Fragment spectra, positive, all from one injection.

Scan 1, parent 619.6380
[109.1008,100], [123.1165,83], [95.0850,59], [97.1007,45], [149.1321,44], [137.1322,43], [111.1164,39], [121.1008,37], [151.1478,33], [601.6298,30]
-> Ion C42H83O2+, likely [M+H]+ of C42H82O2; structure open. (p = 0.86). RT 67.1 min.
Peaks: m/z 151.1478 C11H19+ | m/z 149.1321 C11H17+ | m/z 137.1322 C10H17+ | m/z 123.1165 C9H15+ | m/z 121.1008 C9H13+ | m/z 111.1164 C8H15+ | m/z 109.1008 C8H13+ | m/z 97.1007 C7H13+ | m/z 95.0850 C7H11+

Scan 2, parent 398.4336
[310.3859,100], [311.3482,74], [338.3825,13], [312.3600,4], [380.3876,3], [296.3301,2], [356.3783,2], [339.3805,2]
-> Composition C26H56NO+; not identified further. A better scan would help confirm this. Some main peaks are unassigned, so the spectrum may be mixed. RT 67.1 min.

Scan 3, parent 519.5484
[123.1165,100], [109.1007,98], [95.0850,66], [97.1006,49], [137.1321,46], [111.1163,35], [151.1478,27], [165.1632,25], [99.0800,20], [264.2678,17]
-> Ion C36H71O+, likely [M+H]+ of C36H70O; structure open. (p = 0.76). RT 67.2 min.
Possible structures for C36H70O [M+H]+ (probability): hexatriacont-27-en-2-one, CCCCCCCCC=CCCCCCCCCCCCCCCCCCCCCCCCCC(C)=O 0.14 | hexatriacont-27-en-18-one, CCCCCCCCC=CCCCCCCCCC(=O)CCCCCCCCCCCCCCCCC 0.04 | something else 0.82
Peaks: m/z 165.1632 C12H21+ | m/z 151.1478 C11H19+ | m/z 137.1321 C10H17+ | m/z 123.1165 C9H15+ | m/z 111.1163 C8H15+ | m/z 109.1007 C8H13+ | m/z 99.0800 C6H11O+ | m/z 97.1006 C7H13+ | m/z 95.0850 C7H11+

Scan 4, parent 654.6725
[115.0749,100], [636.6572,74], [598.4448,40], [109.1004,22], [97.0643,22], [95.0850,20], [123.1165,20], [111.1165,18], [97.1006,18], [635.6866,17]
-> Best ion formula, uncertain: C42H88NO3+. (p = 0.59). RT 67.2 min.
Peaks: m/z 123.1165 C9H15+ | m/z 115.0749 C6H11O2+ | m/z 111.1165 C8H15+ | m/z 109.1004 C8H13+ | m/z 97.1006 C7H13+ | m/z 97.0643 C6H9O+ | m/z 95.0850 C7H11+

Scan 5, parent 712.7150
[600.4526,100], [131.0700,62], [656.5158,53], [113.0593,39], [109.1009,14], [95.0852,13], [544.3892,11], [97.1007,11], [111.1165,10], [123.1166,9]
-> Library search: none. No formula scored well. By mass alone: 131.0700 C6H11O3+, 123.1166 C9H15+, 113.0593 C6H9O2+, 111.1165 C8H15+, 109.1009 C8H13+, 97.1007 C7H13+, 95.0852 C7H11+. RT 67.3 min.

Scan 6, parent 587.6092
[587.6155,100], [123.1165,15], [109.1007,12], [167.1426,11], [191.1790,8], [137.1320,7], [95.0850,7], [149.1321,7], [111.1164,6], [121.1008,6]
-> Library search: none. Ranked ion formulas (unconfirmed): C41H79O+ 0.67. Under C41H79O+: peaks explained: 191.1790 C14H23+, 167.1426 C11H19O+, 149.1321 C11H17+, 137.1320 C10H17+, 123.1165 C9H15+, 121.1008 C9H13+, 111.1164 C8H15+, 109.1007 C8H13+, 95.0850 C7H11+. RT 67.4 min.

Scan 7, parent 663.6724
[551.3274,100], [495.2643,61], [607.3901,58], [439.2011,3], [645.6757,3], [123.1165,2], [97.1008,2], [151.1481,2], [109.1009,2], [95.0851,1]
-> Best ion formula, uncertain: C43H87N2O2+. Another ion of the same compound would help confirm this. RT 67.5 min.

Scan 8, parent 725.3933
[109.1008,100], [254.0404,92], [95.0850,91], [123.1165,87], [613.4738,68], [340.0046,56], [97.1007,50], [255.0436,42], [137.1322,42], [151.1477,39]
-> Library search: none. No formula scored well. By mass alone: 151.1477 C11H19+, 137.1322 C10H17+, 123.1165 C9H15+, 109.1008 C8H13+, 97.1007 C7H13+, 95.0850 C7H11+. RT 67.5 min.

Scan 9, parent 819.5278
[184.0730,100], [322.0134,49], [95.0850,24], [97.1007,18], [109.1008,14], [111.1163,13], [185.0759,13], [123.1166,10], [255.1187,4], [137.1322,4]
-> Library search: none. No formula scored well. By mass alone: 123.1166 C9H15+, 111.1163 C8H15+, 109.1008 C8H13+, 97.1007 C7H13+, 95.0850 C7H11+. RT 67.6 min.

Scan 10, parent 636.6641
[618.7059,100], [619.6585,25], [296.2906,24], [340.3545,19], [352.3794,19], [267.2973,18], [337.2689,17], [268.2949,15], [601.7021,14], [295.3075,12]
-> Composition C42H86NO2+; not identified further. A better scan would help confirm this. RT 67.6 min.

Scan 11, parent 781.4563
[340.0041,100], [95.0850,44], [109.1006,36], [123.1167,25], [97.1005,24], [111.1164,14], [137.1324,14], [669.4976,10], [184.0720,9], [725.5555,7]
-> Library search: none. No formula scored well. By mass alone: 137.1324 C10H17+, 123.1167 C9H15+, 111.1164 C8H15+, 109.1006 C8H13+, 97.1005 C7H13+, 95.0850 C7H11+. RT 67.7 min.

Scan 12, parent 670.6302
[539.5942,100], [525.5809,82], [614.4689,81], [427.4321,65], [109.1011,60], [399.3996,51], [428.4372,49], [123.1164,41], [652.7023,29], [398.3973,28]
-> Best ion formula, uncertain: C41H84NO5+. A better scan would help confirm this. RT 67.7 min.

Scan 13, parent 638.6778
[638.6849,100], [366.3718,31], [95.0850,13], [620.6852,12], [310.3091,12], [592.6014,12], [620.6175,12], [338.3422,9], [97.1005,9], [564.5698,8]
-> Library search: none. No formula scored well. By mass alone: 97.1005 C7H13+, 95.0850 C7H11+. RT 67.7 min.

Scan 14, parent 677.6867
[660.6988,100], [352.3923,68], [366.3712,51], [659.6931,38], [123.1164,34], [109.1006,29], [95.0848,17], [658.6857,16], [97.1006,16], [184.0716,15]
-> Best ion formula, uncertain: C44H89N2O2+. A better scan would help confirm this. (p = 0.69). RT 67.8 min.
Possible structures for C44H88N2O2 [M+H]+ (probability): CCCCCCCCC=CCCCCCCCCOCCC(N)(CCCN)CCOCCCCCCCCC=CCCCCCCCC 0.21 | something else 0.79
Peaks: m/z 366.3712 C24H48NO+ | m/z 352.3923 C24H50N+ | m/z 123.1164 C9H15+ | m/z 109.1006 C8H13+ | m/z 97.1006 C7H13+ | m/z 95.0848 C7H11+

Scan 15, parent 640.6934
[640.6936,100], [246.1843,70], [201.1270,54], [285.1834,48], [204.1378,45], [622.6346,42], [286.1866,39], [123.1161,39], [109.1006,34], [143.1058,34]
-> Reads as inorganic or metal-containing ion. A better scan would help confirm this. (p = 0.51). RT 67.9 min.

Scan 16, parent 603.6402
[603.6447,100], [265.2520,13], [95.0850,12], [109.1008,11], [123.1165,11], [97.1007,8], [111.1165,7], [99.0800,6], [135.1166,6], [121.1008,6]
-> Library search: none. Ranked ion formulas (unconfirmed): C42H83O+ 0.79. The first would be C42H82O as [M+H]+. Under C42H83O+: peaks explained: 265.2520 C18H33O+, 135.1166 C10H15+, 123.1165 C9H15+, 121.1008 C9H13+, 111.1165 C8H15+, 109.1008 C8H13+, 99.0800 C6H11O+, 97.1007 C7H13+, 95.0850 C7H11+. RT 67.9 min.

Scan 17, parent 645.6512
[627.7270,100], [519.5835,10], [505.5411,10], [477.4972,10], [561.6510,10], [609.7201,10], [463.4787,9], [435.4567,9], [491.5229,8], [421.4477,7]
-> Best ion formula, uncertain: C44H85O2+. A better scan would help confirm this. Some main peaks are unassigned, so the spectrum may be mixed. RT 68.1 min.

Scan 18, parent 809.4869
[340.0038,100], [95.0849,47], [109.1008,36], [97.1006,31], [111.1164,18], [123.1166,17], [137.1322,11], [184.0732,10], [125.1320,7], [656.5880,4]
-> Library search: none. No formula scored well. By mass alone: 137.1322 C10H17+, 125.1320 C9H17+, 123.1166 C9H15+, 111.1164 C8H15+, 109.1008 C8H13+, 97.1006 C7H13+, 95.0849 C7H11+. RT 68.1 min.

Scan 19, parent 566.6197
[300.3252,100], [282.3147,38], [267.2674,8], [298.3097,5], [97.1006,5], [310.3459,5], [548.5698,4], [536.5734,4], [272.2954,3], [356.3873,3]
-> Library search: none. Ranked ion formulas (unconfirmed): C38H80NO+ 0.77. The first would be C38H79NO as [M+H]+. Under C38H80NO+: main product ions: 310.3459 C21H44N+, 300.3252 C19H42NO+, 298.3097 C19H40NO+, 282.3147 C19H40N+, 267.2674 C18H35O+, 97.1006 C7H13+. RT 68.2 min.

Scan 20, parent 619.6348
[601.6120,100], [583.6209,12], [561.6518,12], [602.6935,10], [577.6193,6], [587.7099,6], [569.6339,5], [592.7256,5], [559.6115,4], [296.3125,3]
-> Reads as inorganic or metal-containing ion. (p = 0.65). RT 68.3 min.

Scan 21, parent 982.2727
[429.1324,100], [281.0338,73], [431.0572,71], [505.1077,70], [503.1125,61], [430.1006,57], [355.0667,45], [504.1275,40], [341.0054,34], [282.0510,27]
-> Reads as siloxane background ion. A better scan would help confirm this. (p = 0.93). RT 68.4 min.

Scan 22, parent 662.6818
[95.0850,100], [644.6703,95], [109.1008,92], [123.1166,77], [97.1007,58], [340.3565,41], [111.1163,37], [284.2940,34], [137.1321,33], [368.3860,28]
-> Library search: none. No formula scored well. Mass differences fit H2O to 644.6703. By mass alone: 137.1321 C10H17+, 123.1166 C9H15+, 111.1163 C8H15+, 109.1008 C8H13+, 97.1007 C7H13+, 95.0850 C7H11+. RT 68.4 min.

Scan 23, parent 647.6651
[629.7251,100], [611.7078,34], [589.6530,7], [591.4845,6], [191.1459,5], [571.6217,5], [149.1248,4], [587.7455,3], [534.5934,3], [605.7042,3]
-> Reads as inorganic or metal-containing ion. (p = 0.65). RT 68.5 min.

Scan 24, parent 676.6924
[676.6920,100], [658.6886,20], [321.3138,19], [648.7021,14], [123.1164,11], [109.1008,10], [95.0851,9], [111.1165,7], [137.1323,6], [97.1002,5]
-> Best ion formula, uncertain: C45H90NO2+. (p = 0.51). RT 68.7 min.
Peaks: m/z 676.6920 precursor | m/z 648.7021 C44H90NO+ (loss of CO) | m/z 321.3138 C22H41O+ | m/z 137.1323 C10H17+ | m/z 123.1164 C9H15+ | m/z 111.1165 C8H15+ | m/z 109.1008 C8H13+ | m/z 97.1002 C7H13+ | m/z 95.0851 C7H11+

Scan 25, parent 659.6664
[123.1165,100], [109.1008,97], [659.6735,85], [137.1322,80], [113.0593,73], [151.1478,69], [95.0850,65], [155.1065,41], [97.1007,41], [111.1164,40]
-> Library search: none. Ranked ion formulas (unconfirmed): C45H87O2+ 0.88. Under C45H87O2+: assigned ions: 155.1065 C9H15O2+, 151.1478 C11H19+, 137.1322 C10H17+, 123.1165 C9H15+, 113.0593 C6H9O2+, 111.1164 C8H15+, 109.1008 C8H13+, 97.1007 C7H13+, 95.0850 C7H11+. RT 68.8 min.

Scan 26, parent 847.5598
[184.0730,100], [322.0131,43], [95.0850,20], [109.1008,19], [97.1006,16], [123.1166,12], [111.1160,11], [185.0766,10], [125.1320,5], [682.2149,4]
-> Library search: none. No formula scored well. By mass alone: 125.1320 C9H17+, 123.1166 C9H15+, 111.1160 C8H15+, 109.1008 C8H13+, 97.1006 C7H13+, 95.0850 C7H11+. RT 68.9 min.

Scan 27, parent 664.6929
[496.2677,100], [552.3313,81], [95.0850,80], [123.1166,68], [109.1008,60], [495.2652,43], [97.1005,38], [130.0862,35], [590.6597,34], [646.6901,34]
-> Best ion formula, uncertain: C44H90NO2+. A better scan would help confirm this. (p = 0.88). RT 68.9 min.
Peaks: m/z 590.6597 C41H84N+ (loss of C3H6O2) | m/z 130.0862 C6H12NO2+ | m/z 123.1166 C9H15+ | m/z 109.1008 C8H13+ | m/z 97.1005 C7H13+ | m/z 95.0850 C7H11+

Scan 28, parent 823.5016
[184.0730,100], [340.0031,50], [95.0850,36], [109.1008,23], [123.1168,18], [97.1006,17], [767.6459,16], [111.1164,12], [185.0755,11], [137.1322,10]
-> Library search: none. No formula scored well. By mass alone: 137.1322 C10H17+, 123.1168 C9H15+, 111.1164 C8H15+, 109.1008 C8H13+, 97.1006 C7H13+, 95.0850 C7H11+. RT 68.9 min.

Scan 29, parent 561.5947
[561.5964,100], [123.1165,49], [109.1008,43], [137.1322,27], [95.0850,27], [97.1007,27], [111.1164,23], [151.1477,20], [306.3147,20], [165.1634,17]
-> Best ion formula, uncertain: C39H77O+. (p = 0.57). RT 69.0 min.
Possible structures for C39H76O [M+H]+ (probability): nonatriacont-30-en-2-one, CCCCCCCCC=CCCCCCCCCCCCCCCCCCCCCCCCCCCCC(C)=O 0.35 | something else 0.65
Peaks: m/z 561.5964 precursor | m/z 165.1634 C12H21+ | m/z 151.1477 C11H19+ | m/z 137.1322 C10H17+ | m/z 123.1165 C9H15+ | m/z 111.1164 C8H15+ | m/z 109.1008 C8H13+ | m/z 97.1007 C7H13+ | m/z 95.0850 C7H11+

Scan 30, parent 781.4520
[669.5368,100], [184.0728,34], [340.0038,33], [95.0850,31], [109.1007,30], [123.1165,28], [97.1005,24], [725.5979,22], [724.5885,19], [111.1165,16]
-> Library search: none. No formula scored well. By mass alone: 123.1165 C9H15+, 111.1165 C8H15+, 109.1007 C8H13+, 97.1005 C7H13+, 95.0850 C7H11+. RT 69.0 min.

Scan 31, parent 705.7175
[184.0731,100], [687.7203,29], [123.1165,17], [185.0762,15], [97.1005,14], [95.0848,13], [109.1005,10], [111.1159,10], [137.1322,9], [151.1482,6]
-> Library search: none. No formula scored well. By mass alone: 151.1482 C11H19+, 137.1322 C10H17+, 123.1165 C9H15+, 111.1159 C8H15+, 109.1005 C8H13+, 97.1005 C7H13+, 95.0848 C7H11+. RT 69.0 min.

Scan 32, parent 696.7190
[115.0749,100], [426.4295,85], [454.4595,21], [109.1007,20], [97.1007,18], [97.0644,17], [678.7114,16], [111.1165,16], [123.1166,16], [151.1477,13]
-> Best ion formula, uncertain: C45H94NO3+. Another ion of the same compound would help confirm this. (p = 0.68). RT 69.1 min.
Peaks: m/z 678.7114 C45H92NO2+ (loss of H2O) | m/z 454.4595 C29H60NO2+ | m/z 426.4295 C27H56NO2+ | m/z 151.1477 C11H19+ | m/z 123.1166 C9H15+ | m/z 115.0749 C6H11O2+ | m/z 111.1165 C8H15+ | m/z 109.1007 C8H13+ | m/z 97.1007 C7H13+ | m/z 97.0644 C6H9O+

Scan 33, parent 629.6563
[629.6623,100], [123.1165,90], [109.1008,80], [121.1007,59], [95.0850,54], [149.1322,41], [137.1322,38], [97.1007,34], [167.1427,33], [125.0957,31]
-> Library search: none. Ranked ion formulas (unconfirmed): C44H85O+ 0.79. Under C44H85O+: fragments: 167.1427 C11H19O+, 149.1322 C11H17+, 137.1322 C10H17+, 125.0957 C8H13O+, 123.1165 C9H15+, 121.1007 C9H13+, 109.1008 C8H13+, 97.1007 C7H13+, 95.0850 C7H11+. RT 69.2 min.

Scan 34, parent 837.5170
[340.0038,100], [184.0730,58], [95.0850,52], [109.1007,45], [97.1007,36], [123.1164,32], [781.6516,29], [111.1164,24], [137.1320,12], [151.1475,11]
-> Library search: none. No formula scored well. By mass alone: 151.1475 C11H19+, 137.1320 C10H17+, 123.1164 C9H15+, 111.1164 C8H15+, 109.1007 C8H13+, 97.1007 C7H13+, 95.0850 C7H11+. RT 69.3 min.

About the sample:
Species: Homo sapiens
Acquired on: LTQ Orbitrap Velos
Extract: MPLEx chloroform phase (lipids)
Method: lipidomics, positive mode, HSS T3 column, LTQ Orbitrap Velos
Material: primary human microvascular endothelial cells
Time: 12 h
Treatment: mock infection
Title: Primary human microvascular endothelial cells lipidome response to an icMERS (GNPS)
